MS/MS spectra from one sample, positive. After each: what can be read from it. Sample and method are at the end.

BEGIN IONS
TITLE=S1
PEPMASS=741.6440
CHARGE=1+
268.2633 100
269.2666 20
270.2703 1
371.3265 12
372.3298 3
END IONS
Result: Tentative composition C42H85N4O6+. RT 4.9 min.
Annotated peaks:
- 268.2633 C17H34NO+
- 371.3265 C21H43N2O3+
Candidates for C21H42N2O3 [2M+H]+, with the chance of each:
- Myristamidopropyl betaine, CCCCCCCCCCCCCC(=O)NCCC[N+](C)(C)CC(=O)[O-], p=0.30
- something else, p=0.70

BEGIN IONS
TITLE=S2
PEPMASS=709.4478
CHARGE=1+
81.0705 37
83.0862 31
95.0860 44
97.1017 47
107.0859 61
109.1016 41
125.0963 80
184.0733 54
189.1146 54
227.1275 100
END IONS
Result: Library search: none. Candidate ion formulas, none certain: C34H65N2O13+ (96% of fragment height). Small ions: 109.1016 C8H13+, 107.0859 C8H11+, 97.1017 C7H13+, 95.0860 C7H11+, 83.0862 C6H11+, 81.0705 C6H9+. RT 5.1 min.

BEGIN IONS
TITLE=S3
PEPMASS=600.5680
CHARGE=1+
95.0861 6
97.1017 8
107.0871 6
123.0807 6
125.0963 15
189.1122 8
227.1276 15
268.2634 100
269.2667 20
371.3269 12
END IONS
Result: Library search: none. Formula: undetermined. Small ions: 97.1017 C7H13+, 95.0861 C7H11+. RT 4.9 min.

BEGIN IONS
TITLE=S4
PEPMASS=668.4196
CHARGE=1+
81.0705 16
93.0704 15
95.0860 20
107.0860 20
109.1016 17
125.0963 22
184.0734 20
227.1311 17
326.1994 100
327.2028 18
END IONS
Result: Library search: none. Candidate ion formulas, none certain: C36H62NO8S+ (92% of fragment height). Small ions: 109.1016 C8H13+, 107.0860 C8H11+, 95.0860 C7H11+, 93.0704 C7H9+, 81.0705 C6H9+. RT 4.9 min.

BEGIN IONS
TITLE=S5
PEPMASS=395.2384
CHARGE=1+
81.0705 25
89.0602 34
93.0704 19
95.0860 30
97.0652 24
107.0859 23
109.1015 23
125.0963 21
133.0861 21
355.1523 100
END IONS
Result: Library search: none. Formula: undetermined. Small ions: 109.1015 C8H13+, 107.0859 C8H11+, 97.0652 C6H9O+, 95.0860 C7H11+, 93.0704 C7H9+, 89.0602 C4H9O2+, 81.0705 C6H9+. Possible markers: 89.0602 (polyethylene glycol unit). RT 5.2 min.

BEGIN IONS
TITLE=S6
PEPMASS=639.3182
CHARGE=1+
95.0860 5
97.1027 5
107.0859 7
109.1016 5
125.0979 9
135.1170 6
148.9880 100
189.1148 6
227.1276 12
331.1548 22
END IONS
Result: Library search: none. Formula: undetermined. Small ions: 135.1170 C10H15+, 109.1016 C8H13+, 107.0859 C8H11+, 95.0860 C7H11+. RT 4.9 min.

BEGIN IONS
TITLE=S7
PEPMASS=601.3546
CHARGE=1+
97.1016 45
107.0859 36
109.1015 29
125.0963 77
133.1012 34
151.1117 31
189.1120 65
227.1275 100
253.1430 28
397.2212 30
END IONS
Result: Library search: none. Candidate ion formulas, none certain: C29H54NaO11+ (100% of fragment height). Small ions: 133.1012 C10H13+, 109.1015 C8H13+, 107.0859 C8H11+, 97.1016 C7H13+. RT 5.0 min.

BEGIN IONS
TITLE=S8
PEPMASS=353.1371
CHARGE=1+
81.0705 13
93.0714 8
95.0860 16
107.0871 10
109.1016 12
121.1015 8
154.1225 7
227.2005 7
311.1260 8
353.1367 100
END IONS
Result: Tentative composition C19H22NaO5+. RT 4.9 min.
Annotated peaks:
- 81.0705 C6H9+
- 95.0860 C7H11+
- 109.1016 C8H13+
- 121.1015 C9H13+
- 311.1260 C17H20NaO4+
- 353.1367 C19H22NaO5+ (precursor)

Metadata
Source given for the study: Homo sapiens
MS platform: Q Exactive
Preparation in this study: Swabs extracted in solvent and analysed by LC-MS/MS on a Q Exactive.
Area: driver
Material: car surface swab
Project: MS Group 3 through 3
Repository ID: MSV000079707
